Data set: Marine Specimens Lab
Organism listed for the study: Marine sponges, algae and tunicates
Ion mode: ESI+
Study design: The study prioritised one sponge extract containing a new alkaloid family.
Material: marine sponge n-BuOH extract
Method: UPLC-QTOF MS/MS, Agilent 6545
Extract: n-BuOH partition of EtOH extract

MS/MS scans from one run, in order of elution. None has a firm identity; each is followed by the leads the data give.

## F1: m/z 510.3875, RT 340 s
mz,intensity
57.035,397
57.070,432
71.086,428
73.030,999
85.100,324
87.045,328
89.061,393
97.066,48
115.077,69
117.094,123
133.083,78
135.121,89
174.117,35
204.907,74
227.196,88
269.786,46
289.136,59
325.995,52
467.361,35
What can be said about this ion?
By mass alone: 87.045 C4H7O2+, 85.100 C6H13+, 73.030 C3H5O2+, 71.086 C5H11+, 57.070 C4H9+, 57.035 C3H5O+.

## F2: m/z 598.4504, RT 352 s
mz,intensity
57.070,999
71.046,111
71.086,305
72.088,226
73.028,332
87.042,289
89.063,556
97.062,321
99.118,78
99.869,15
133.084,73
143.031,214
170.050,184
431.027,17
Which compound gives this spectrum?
Best ion formula, uncertain: C30H64NO10+. This spectrum alone may not be enough to confirm it. Much of the strong signal is not assigned to this ion.

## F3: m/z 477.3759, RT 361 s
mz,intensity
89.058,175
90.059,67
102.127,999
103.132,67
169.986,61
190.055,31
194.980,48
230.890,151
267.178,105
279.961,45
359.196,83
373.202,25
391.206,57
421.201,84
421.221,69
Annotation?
By mass alone: 102.127 C6H16N+, 89.058 C4H9O2+. Often a marker: 89.058 (polyethylene glycol unit); isomers are possible.
